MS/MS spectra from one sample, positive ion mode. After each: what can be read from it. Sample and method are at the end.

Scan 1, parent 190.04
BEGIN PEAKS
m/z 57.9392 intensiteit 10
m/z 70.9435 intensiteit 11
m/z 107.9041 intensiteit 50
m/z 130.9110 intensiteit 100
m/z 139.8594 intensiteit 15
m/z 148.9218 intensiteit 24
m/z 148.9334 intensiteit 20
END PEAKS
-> Reads as inorganic or metal-containing ion. A better scan would help confirm this. Confidence 0.78. It comes off at 1.3 min.

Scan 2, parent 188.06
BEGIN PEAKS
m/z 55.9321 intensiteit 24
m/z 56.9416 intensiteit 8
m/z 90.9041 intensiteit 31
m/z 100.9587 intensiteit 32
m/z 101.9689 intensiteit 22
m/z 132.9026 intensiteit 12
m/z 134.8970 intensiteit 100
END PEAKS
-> Reads as inorganic or metal-containing ion. A better scan would help confirm this. Confidence 0.78. It comes off at 1.3 min.

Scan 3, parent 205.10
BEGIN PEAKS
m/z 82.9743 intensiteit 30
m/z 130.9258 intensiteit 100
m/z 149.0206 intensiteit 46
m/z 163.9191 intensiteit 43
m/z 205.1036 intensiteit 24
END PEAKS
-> Reads as inorganic or metal-containing ion. A better scan would help confirm this. Confidence 0.78. It comes off at 1.3 min.

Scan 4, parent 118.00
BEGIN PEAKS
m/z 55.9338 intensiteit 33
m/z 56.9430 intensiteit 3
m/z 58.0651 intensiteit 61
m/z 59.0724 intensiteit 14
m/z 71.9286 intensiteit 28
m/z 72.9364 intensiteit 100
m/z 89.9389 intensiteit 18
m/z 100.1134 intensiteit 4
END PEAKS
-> Reads as inorganic or metal-containing ion. Confidence 0.80. It comes off at 1.3 min.

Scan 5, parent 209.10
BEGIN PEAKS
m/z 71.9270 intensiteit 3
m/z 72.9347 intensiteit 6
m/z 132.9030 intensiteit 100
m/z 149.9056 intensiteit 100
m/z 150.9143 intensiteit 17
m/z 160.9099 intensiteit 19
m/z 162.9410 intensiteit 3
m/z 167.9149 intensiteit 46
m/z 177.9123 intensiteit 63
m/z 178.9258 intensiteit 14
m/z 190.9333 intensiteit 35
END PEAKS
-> Reads as inorganic or metal-containing ion. Confidence 0.80. It comes off at 1.3 min.

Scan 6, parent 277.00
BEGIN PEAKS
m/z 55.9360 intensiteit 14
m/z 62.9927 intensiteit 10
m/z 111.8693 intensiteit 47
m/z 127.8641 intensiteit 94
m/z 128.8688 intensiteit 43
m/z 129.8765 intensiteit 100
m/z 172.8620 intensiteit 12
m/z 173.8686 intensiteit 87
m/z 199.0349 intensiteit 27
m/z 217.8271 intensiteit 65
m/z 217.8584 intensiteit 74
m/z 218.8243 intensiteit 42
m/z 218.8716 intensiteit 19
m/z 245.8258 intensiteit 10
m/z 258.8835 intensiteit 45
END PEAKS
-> Reads as inorganic or metal-containing ion. Confidence 0.80. It comes off at 1.3 min.

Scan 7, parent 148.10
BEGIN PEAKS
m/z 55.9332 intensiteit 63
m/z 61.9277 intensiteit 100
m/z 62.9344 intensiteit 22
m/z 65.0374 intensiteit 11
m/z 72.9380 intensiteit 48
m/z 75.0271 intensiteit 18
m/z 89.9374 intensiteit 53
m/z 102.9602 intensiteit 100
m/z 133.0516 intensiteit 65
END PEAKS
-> Reads as inorganic or metal-containing ion. A better scan would help confirm this. Confidence 0.78. It comes off at 1.3 min.

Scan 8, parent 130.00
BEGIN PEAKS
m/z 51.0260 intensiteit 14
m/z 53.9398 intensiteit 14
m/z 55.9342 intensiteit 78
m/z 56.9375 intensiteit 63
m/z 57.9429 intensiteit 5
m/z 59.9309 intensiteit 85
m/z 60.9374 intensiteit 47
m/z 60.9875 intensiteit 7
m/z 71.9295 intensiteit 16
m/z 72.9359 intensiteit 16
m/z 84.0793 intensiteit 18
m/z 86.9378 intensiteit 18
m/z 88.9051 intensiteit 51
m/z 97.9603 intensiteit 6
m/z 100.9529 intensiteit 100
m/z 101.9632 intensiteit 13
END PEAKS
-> Reads as inorganic or metal-containing ion. Confidence 0.80. It comes off at 1.3 min.

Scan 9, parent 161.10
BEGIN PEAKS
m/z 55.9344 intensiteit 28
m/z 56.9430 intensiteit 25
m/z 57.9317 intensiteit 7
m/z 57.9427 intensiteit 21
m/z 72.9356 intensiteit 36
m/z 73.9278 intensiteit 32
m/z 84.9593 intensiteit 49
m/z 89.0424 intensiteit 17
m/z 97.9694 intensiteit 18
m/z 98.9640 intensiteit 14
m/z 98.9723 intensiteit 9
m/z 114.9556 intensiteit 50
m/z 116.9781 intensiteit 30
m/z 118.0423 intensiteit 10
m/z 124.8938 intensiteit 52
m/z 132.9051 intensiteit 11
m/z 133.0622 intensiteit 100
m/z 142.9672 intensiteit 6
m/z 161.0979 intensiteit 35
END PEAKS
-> Reads as inorganic or metal-containing ion. Confidence 0.80. It comes off at 1.3 min.

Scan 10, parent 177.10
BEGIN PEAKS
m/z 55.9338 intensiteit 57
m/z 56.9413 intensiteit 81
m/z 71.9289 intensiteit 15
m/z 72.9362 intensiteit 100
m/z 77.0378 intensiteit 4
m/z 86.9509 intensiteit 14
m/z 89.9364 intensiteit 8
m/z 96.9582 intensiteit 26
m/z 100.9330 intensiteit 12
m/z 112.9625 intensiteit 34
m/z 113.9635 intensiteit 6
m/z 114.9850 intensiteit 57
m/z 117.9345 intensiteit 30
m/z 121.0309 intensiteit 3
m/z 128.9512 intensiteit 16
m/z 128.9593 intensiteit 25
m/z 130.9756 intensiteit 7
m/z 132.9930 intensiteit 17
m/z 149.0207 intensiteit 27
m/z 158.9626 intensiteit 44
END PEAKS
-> Reads as inorganic or metal-containing ion. Confidence 0.80. It comes off at 1.3 min.

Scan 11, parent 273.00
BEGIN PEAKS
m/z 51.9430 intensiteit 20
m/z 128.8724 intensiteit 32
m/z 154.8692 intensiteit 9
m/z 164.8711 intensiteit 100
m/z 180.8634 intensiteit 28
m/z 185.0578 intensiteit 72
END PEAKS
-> Reads as inorganic or metal-containing ion. Confidence 0.80. It comes off at 1.3 min.

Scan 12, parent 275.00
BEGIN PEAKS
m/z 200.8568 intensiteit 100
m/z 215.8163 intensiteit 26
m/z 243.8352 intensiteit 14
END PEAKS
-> Reads as inorganic or metal-containing ion. A better scan would help confirm this. Confidence 0.78. It comes off at 1.2 min.

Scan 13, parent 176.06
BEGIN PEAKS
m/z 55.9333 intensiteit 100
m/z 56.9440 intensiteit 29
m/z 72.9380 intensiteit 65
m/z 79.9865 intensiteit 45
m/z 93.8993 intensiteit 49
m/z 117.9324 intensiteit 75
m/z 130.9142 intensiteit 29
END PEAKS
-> Reads as inorganic or metal-containing ion. Confidence 0.80. It comes off at 1.3 min.

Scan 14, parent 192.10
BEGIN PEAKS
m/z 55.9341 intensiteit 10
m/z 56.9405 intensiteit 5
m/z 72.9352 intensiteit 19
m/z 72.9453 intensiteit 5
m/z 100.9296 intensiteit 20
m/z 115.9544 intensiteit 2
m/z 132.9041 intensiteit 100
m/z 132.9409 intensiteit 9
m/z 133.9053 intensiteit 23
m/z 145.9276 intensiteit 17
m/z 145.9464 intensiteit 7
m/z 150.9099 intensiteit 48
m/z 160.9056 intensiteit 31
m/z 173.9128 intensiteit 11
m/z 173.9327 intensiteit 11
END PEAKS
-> Reads as inorganic or metal-containing ion. Confidence 0.80. It comes off at 1.3 min.

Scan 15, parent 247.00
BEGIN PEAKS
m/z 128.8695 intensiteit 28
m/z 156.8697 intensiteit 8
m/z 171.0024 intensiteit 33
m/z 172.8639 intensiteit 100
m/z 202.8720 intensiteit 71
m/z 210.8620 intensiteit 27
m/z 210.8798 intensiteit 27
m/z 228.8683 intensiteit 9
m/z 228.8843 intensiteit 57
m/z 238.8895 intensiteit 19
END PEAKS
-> Reads as inorganic or metal-containing ion. A better scan would help confirm this. Confidence 0.78. It comes off at 1.3 min.

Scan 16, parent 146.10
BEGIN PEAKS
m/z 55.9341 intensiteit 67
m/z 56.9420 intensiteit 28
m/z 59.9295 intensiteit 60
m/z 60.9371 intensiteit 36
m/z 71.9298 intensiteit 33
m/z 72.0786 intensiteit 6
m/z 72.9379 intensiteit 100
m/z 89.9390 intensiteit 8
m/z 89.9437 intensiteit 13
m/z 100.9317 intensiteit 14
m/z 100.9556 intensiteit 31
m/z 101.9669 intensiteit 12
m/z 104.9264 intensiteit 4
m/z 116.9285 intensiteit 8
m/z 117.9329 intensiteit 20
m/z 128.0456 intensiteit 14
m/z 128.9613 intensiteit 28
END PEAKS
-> Reads as inorganic or metal-containing ion. Confidence 0.80. It comes off at 1.3 min.

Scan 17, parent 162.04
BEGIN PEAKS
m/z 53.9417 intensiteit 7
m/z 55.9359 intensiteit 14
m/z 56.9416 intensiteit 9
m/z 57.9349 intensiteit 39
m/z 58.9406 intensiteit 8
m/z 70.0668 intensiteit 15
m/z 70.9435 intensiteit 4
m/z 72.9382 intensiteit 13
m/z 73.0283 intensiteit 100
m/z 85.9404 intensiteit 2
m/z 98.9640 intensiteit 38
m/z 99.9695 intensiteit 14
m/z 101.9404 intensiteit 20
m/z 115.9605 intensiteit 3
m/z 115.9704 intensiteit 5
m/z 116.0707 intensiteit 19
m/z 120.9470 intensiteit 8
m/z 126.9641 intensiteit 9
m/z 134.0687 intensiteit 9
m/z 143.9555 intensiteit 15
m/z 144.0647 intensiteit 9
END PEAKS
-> No annotation. It comes off at 1.3 min.

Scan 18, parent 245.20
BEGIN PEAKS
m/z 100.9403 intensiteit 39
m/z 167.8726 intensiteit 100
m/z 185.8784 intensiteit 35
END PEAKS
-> Reads as inorganic or metal-containing ion. A better scan would help confirm this. Confidence 0.78. It comes off at 1.3 min.

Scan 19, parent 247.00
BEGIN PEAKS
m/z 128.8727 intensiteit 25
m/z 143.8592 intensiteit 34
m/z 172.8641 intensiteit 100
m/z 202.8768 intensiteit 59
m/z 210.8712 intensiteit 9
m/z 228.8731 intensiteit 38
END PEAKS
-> Reads as inorganic or metal-containing ion. A better scan would help confirm this. Confidence 0.78. It comes off at 1.2 min.

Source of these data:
Mass spectrometer: ABI Sciex 5600 TripleTOF
Study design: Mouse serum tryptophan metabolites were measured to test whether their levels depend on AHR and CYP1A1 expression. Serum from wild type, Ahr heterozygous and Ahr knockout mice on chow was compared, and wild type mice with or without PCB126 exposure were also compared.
Run type: standard
Run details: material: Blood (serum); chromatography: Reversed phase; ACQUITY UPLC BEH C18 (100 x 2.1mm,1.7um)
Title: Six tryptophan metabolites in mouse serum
